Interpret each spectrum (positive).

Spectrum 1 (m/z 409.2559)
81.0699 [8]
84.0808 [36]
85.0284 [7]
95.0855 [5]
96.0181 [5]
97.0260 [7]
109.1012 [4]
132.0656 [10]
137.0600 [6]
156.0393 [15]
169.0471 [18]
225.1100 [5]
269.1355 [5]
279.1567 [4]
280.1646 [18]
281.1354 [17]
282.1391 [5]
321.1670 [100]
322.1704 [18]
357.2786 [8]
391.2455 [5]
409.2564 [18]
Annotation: Low-mass fragments fit 137.0600 C8H9O2+, 132.0656 C5H10NO3+, 85.0284 C4H5O2+, 84.0808 C5H10N+, 81.0699 C6H9+. Commonly read as 84.0808 (lysine or pipecolate immonium), though other structures fit. Formula: undetermined. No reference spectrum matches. Observed at 310 s.

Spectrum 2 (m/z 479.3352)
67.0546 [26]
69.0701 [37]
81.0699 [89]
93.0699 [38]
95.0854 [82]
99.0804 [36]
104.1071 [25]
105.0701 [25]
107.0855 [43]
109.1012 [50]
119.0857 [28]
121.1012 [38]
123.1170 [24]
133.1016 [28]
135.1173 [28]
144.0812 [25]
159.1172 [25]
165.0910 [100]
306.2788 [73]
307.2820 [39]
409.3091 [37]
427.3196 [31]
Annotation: Ion C28H47O6+, likely [M+H]+ of C28H46O6; structure open. This scan alone may not settle the call. Estimated probability 0.76. Observed at 310 s.
Annotated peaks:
  165.0910 = C10H13O2+
  159.1172 = C12H15+
  135.1173 = C10H15+
  133.1016 = C10H13+
  123.1170 = C9H15+
  121.1012 = C9H13+
  119.0857 = C9H11+
  109.1012 = C8H13+
  107.0855 = C8H11+
  105.0701 = C8H9+
  99.0804 = C6H11O+
  95.0854 = C7H11+
  93.0699 = C7H9+
  81.0699 = C6H9+
  69.0701 = C5H9+
  67.0546 = C5H7+

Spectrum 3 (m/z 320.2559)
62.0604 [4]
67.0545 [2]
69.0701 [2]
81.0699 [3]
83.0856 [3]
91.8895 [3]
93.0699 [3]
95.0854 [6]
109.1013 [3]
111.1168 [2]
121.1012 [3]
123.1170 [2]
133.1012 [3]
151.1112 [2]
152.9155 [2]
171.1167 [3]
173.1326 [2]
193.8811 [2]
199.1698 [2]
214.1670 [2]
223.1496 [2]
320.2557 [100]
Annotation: Low-mass fragments fit 123.1170 C9H15+, 111.1168 C8H15+, 109.1013 C8H13+, 95.0854 C7H11+, 93.0699 C7H9+, 83.0856 C6H11+, 81.0699 C6H9+, 69.0701 C5H9+, 67.0545 C5H7+, 62.0604 C2H8NO+. Formula: undetermined. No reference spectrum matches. Observed at 311 s.

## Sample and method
Organism or sample type: Homo sapiens
MS platform: Q Exactive
Method: positive mode, Q Exactive
Material: stool
Clinical group: schizophrenia
Title: Schizophrenia and aging study
Keywords: Metabolomics, Stool, LC/MS
